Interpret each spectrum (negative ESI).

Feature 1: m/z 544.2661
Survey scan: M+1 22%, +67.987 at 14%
61.9881	43
78.9588	24
112.9859	53 = C2H2NaO4-
214.0480	22
279.2335	999 = C18H31O2-
280.2367	42
476.2038	26
476.2785	366 = C23H43NO7P- (CHNaO2 lost)
544.2651	98 = precursor
Interpretation: Likely the lipid LPE 18:2 (C23H44NO7P, [M-H+HCOONa]-). This ion alone may not settle the call. Observed at 264 s. Energy setting: 28.

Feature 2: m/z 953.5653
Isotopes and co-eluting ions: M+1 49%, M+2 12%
214.0490	25
214.1893	37
279.2334	999 = C18H31O2-
280.2361	69
300.9648	25
476.2784	619 = C23H43NO7P-
477.2817	67
Interpretation: Best ion formula, uncertain: C46H87N2O14P2-. Observed at 264 s. Energy setting: 28.

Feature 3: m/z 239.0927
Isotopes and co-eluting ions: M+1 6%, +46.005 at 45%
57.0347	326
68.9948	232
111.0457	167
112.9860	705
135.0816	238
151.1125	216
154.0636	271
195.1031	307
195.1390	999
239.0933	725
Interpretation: Ion C12H15O5-, likely [M-H]- of C12H16O5; structure open. Observed at 266 s. Energy setting: 28.

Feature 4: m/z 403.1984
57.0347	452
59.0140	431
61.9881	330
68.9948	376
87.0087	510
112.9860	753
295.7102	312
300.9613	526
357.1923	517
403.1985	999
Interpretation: Best ion formula, uncertain: C19H31O9-. The spectrum may be mixed. Observed at 268 s. Energy setting: 28.

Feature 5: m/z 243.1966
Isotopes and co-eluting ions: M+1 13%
57.0347	35
59.0141	999 = C2H3O2- (C12H24O lost)
87.0088	75 = C3H3O3- (C11H24 lost)
97.0659	28
99.9258	32
129.0560	29
181.1590	71
199.0975	42
225.1504	43
243.1962	536 = precursor
Interpretation: Tentatively hydroxytetradecanoate, CCCCCCCCCCCC(O)CC(=O)O or a related isomer (C14H28O3, [M-H]-). Observed at 270 s. Energy setting: 28.
Possible structures for C14H28O3 [M-H]- (probability): hydroxytetradecanoate, CCCCCCCCCCCC(O)CC(=O)O, p=0.61; something else, p=0.39

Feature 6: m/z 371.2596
59.0142	237 = C2H3O2-
73.0291	118 = C3H5O2-
87.0090	158 = C3H3O3-
112.9860	161
213.1963	337
300.9795	130
309.2585	187 = C23H33- (CH2O3 lost)
313.2156	153
353.2501	306 = C24H33O2- (H2O lost)
371.2619	999 = precursor
Interpretation: The ion is C24H35O3-. The spectrum may be mixed. Observed at 271 s. Energy setting: 28.

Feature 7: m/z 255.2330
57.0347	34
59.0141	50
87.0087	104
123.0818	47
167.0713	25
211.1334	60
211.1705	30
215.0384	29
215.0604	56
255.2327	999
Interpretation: Ion C16H31O2-, likely [M-H]- of C16H32O2; structure open. The spectrum may be mixed. Observed at 273 s. Energy setting: 28.

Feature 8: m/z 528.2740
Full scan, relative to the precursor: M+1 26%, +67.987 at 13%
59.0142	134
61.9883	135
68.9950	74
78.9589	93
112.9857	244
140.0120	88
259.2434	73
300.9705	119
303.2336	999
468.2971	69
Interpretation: Fragments with one fitting formula: 59.0142 C2H3O2-. Observed at 279 s. Energy setting: 28.

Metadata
Species: Mus musculus
Instrument: Thermo Q Exactive HF hybrid Orbitrap
Medium: standard chow diet
Material: liver
Project: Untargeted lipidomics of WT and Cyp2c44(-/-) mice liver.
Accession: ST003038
